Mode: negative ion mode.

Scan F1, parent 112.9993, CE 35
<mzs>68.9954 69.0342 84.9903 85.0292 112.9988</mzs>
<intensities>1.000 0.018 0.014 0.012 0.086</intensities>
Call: Composition C3HN2O3-; not identified further. Some main peaks are unassigned, so the spectrum may be mixed. The spectrum may be mixed. tR 780 s.

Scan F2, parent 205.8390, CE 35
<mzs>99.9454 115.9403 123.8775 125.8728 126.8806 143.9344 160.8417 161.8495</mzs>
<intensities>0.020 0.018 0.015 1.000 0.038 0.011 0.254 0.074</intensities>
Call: Likely inorganic or metal-containing ion. tR 779 s.

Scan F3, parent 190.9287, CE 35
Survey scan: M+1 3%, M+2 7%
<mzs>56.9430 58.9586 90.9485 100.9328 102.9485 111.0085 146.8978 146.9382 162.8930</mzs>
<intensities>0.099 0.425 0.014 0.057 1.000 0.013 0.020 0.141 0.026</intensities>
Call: Likely inorganic or metal-containing ion. tR 778 s.

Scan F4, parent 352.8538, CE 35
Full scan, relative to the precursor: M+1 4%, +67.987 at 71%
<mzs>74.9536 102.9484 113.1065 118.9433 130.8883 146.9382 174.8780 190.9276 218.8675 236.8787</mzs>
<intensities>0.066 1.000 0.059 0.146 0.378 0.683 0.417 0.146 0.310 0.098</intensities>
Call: Likely inorganic or metal-containing ion. tR 783 s.

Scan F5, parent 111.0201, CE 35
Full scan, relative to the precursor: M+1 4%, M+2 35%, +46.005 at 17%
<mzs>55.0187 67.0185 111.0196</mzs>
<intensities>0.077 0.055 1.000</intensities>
<ann>"C3H3O- (CN2O lost)" "" "precursor"</ann>
Call: Likely formula C4H4N2O2 ([M-H]-, ion C4H3N2O2-). A better scan would help confirm this. tR 784 s.
Ranked candidates for C4H4N2O2 [M-H]-: Emimycin, [O-][n+]1ccnc(O)c1: 0.24; 2-hydroperoxypyrazine, OOc1cnccn1: 0.07; 4-hydroperoxypyrimidine, OOc1ccncn1: 0.05; not listed: 0.64

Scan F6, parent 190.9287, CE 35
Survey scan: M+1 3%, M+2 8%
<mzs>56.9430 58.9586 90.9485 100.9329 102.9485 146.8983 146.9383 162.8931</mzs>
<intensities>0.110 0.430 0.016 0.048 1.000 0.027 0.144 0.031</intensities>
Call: Likely inorganic or metal-containing ion. tR 782 s.

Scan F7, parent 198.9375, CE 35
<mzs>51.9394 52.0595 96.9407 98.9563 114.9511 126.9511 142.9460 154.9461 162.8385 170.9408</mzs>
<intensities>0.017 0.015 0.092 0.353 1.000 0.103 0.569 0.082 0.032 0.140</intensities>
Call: Likely inorganic or metal-containing ion. tR 777 s.

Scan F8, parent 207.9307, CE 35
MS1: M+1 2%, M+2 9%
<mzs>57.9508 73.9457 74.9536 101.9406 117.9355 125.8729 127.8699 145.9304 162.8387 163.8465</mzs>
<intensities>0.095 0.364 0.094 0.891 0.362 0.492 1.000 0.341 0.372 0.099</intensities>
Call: Likely inorganic or metal-containing ion. tR 782 s.

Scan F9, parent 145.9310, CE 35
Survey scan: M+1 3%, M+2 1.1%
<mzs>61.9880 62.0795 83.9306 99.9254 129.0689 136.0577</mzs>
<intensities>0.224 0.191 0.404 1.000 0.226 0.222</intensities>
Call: Likely inorganic or metal-containing ion. A better scan would help confirm this. tR 783 s.

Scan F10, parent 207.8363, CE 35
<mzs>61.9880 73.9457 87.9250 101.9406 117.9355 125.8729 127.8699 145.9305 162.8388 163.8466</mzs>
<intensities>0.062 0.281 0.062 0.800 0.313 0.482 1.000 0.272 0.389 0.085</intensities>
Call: Likely inorganic or metal-containing ion. The spectrum may be mixed. tR 781 s.

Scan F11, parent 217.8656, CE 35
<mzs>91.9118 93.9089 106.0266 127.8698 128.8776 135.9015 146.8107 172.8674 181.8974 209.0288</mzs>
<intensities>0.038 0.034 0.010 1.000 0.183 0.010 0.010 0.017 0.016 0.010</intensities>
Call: Likely inorganic or metal-containing ion. tR 779 s.

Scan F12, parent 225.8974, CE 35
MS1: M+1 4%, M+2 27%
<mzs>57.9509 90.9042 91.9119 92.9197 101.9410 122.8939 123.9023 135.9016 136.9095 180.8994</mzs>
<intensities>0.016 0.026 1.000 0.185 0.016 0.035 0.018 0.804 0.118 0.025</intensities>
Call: Likely inorganic or metal-containing ion. tR 778 s.

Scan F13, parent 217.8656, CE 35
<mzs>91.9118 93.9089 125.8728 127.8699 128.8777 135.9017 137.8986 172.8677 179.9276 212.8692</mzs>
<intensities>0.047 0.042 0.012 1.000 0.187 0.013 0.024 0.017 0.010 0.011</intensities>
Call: Likely inorganic or metal-containing ion. tR 783 s.

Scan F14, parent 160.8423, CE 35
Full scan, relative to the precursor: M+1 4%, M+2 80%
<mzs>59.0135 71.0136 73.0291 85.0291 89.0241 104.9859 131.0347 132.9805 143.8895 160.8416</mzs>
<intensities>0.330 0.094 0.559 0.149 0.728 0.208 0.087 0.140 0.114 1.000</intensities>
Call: Unknown. tR 782 s.

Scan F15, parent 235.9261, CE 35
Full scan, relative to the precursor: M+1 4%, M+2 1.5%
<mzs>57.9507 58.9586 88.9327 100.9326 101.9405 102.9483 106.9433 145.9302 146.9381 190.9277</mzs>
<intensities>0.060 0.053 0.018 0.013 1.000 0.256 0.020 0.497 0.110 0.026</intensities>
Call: Likely inorganic or metal-containing ion. tR 777 s.

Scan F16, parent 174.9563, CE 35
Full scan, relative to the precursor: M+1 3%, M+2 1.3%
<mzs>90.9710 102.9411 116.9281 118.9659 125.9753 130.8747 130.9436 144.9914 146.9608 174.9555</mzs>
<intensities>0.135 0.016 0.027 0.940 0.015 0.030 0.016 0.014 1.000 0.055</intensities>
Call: Reads as calcium adduct ion (CaC3H3O6-). tR 781 s.

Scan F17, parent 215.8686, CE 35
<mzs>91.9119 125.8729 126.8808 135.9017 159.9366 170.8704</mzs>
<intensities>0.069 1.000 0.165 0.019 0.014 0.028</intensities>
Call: Likely inorganic or metal-containing ion. tR 781 s.

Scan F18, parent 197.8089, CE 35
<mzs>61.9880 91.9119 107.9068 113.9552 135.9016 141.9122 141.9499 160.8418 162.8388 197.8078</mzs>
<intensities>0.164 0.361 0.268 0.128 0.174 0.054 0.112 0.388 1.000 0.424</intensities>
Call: Likely inorganic or metal-containing ion. tR 777 s.

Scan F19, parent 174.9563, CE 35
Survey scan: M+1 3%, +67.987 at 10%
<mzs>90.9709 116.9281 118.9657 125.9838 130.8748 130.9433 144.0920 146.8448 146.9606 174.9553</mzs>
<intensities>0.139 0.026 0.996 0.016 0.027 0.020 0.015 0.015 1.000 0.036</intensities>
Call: Reads as calcium adduct ion (CaC3H3O6-). tR 785 s.

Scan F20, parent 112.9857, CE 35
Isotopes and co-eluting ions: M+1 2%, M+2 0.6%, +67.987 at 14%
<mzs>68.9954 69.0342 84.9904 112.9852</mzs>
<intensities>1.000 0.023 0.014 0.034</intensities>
<ann>"CF3- (CO2 lost)" "" "" "precursor"</ann>
Call: Tentatively Trifluoroacetic acid, O=C(O)C(F)(F)F or a related isomer (C2HF3O2, [M-H]-). Likely class: Carboxylic acids and derivatives. tR 783 s.
Ranked candidates for C2HF3O2 [M-H]-: Trifluoroacetic acid, O=C(O)C(F)(F)F: 0.48; not listed: 0.52

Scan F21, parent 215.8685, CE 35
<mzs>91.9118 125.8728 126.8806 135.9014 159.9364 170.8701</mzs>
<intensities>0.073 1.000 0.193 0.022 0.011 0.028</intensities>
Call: Likely inorganic or metal-containing ion. tR 778 s.

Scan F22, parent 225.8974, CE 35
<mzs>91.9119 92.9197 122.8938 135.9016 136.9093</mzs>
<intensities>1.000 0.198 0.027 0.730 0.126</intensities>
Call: Likely inorganic or metal-containing ion. tR 782 s.

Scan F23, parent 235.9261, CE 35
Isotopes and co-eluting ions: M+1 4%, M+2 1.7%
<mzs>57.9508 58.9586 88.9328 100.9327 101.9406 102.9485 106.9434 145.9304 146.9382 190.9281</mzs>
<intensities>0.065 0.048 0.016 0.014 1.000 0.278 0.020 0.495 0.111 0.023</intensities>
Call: Likely inorganic or metal-containing ion. tR 783 s.

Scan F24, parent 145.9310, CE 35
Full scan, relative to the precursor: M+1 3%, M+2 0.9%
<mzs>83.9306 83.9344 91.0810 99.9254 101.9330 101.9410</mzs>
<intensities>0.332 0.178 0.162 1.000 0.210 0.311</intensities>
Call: Likely inorganic or metal-containing ion. tR 780 s.

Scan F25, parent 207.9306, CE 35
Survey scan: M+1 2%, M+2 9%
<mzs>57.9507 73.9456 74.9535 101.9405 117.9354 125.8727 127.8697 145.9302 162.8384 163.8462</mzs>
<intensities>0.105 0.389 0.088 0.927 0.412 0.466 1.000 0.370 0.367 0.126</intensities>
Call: Likely inorganic or metal-containing ion. tR 779 s.

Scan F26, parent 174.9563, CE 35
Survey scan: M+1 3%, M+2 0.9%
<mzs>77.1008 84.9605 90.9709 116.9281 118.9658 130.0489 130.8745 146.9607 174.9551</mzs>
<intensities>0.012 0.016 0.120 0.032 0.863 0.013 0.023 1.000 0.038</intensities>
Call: Reads as calcium adduct ion (CaC3H3O6-). tR 778 s.

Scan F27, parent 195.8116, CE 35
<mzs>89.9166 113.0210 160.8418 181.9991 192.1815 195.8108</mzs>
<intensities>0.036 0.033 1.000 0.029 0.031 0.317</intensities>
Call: Likely inorganic or metal-containing ion. tR 784 s.

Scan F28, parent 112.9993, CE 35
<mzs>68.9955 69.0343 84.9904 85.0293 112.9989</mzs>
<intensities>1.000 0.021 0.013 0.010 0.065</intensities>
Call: Composition C3HN2O3-; not identified further. Some main peaks are unassigned, so the spectrum may be mixed. The spectrum may be mixed. tR 784 s.

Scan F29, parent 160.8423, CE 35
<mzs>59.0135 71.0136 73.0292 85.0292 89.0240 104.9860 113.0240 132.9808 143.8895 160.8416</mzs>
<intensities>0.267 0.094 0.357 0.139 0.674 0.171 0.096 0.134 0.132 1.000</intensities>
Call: Unassigned. The spectrum may be mixed. tR 778 s.

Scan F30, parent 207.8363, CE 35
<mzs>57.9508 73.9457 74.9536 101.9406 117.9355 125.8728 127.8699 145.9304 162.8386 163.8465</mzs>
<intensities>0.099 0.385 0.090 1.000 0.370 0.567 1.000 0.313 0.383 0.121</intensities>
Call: Likely inorganic or metal-containing ion. The spectrum may be mixed. tR 778 s.

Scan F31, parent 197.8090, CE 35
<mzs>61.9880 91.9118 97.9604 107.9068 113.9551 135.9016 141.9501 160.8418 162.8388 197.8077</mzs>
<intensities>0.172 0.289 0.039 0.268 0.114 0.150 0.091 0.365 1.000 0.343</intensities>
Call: Likely inorganic or metal-containing ion. tR 781 s.

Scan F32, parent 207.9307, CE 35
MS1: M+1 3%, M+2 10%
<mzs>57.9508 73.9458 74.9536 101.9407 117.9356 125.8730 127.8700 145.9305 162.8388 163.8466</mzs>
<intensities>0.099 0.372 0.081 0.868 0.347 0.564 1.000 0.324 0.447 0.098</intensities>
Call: Likely inorganic or metal-containing ion. tR 785 s.

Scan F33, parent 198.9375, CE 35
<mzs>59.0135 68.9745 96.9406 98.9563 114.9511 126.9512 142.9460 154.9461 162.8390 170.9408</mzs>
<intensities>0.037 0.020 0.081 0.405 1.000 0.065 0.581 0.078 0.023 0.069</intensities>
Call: Likely inorganic or metal-containing ion. tR 781 s.

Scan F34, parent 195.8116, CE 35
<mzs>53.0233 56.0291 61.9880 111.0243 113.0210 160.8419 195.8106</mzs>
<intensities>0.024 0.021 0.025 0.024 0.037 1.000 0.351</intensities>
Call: Likely inorganic or metal-containing ion. A better scan would help confirm this. tR 780 s.

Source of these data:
Source: Homo sapiens
Mass spectrometer: Thermo Orbitrap Fusion Lumos Tribrid
Preparation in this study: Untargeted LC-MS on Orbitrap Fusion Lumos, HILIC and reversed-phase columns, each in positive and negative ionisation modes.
Run details: material: pre-infusion CD19 CAR-T cells; method: reversed-phase negative mode; clinical group: leukemia; sample source: CAR-T cells; outcome: Short term responders
Project: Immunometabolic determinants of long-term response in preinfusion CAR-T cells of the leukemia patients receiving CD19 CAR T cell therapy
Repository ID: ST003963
